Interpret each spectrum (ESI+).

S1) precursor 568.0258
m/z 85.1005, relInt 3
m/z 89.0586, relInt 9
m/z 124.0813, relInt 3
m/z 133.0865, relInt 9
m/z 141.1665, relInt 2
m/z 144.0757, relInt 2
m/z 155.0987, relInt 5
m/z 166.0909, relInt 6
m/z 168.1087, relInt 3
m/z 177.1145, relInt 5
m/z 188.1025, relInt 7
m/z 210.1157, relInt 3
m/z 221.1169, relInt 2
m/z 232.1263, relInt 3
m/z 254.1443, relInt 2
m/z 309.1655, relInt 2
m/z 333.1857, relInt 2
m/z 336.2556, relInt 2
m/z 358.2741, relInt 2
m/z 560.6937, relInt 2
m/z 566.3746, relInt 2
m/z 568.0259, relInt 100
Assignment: By mass alone: 85.1005 C6H13+. Retention time: 7.8 min.

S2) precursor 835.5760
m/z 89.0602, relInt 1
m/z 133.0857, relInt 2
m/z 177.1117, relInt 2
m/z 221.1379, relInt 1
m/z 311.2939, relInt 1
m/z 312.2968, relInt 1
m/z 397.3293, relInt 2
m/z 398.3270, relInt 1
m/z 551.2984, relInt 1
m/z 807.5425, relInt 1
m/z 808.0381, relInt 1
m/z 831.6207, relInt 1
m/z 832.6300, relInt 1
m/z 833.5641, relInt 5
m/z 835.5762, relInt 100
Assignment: Best ion formula, uncertain: C42H84NaO14+. This ion alone may not settle the call. Retention time: 7.8 min.

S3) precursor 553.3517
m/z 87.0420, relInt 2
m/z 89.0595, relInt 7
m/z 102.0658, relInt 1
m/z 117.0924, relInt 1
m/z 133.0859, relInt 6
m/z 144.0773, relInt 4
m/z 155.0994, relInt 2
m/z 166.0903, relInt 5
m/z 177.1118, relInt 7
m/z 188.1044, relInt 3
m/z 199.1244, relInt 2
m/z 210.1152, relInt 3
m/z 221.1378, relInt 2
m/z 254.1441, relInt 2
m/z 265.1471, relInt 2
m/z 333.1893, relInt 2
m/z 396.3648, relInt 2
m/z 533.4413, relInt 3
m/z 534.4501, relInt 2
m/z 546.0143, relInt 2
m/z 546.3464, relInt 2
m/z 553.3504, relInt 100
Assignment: Best ion formula, uncertain: C32H50NaO6+. This scan alone may not settle the call. Retention time: 7.8 min.

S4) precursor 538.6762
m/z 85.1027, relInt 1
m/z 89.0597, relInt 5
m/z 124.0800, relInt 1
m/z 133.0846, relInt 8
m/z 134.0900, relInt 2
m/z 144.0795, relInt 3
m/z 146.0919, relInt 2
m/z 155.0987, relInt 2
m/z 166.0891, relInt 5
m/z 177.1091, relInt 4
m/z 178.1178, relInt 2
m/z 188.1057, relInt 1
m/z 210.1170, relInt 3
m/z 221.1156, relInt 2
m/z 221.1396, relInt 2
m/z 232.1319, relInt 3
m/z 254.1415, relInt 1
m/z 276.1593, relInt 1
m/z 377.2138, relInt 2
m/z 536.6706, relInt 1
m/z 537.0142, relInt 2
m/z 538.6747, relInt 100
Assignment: By mass alone: 146.0919 C5H12N3O2+, 89.0597 C4H9O2+. Retention time: 7.9 min.

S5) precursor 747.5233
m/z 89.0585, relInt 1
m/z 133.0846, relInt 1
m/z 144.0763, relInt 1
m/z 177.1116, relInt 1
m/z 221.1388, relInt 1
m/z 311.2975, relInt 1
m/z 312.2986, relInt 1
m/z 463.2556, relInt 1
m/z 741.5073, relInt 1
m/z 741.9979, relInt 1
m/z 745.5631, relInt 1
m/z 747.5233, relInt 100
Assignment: Best ion formula, uncertain: C38H76NaO12+. This scan alone may not settle the call. Retention time: 7.9 min.

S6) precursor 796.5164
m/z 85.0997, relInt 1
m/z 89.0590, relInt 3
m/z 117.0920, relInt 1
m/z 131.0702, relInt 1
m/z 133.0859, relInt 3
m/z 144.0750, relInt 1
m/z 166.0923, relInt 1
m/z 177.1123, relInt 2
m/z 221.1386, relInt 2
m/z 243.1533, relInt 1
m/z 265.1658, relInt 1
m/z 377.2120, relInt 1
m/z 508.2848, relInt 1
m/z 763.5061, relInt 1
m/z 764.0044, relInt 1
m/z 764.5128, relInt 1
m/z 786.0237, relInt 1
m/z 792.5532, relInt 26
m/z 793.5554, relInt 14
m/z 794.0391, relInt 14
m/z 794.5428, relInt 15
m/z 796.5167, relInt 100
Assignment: By mass alone: 89.0590 C4H9O2+. Retention time: 7.9 min.

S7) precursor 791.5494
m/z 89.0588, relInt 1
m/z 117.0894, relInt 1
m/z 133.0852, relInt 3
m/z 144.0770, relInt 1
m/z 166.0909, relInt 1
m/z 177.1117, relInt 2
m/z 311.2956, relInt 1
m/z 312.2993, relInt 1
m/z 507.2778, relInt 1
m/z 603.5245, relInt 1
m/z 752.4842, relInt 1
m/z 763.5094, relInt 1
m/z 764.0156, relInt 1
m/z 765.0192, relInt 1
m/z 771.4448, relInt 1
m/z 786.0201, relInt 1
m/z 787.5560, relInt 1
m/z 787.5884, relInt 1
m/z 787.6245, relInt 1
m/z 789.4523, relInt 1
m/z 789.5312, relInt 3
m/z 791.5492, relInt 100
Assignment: Composition C40H80NaO13+; not identified further. This ion alone may not settle the call. Retention time: 7.9 min.

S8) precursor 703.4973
m/z 89.0587, relInt 1, ann C4H9O2+
m/z 133.0851, relInt 1
m/z 177.1113, relInt 1
m/z 312.2977, relInt 1
m/z 419.2260, relInt 1, ann C18H36NaO9+
m/z 697.4668, relInt 1
m/z 703.4966, relInt 100, ann C36H72NaO11+ precursor
Assignment: C36H72NaO11+; most likely C36H72O11 as [M+Na]+. No structure assigned. This scan alone may not settle the call. Retention time: 7.9 min.
Chance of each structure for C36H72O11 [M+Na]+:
- CCCCCCCCCCCCCCCCCC(=O)OCCOCCOCCOCCOCCOCCOCCOCCOCCO 35%
- other 65%
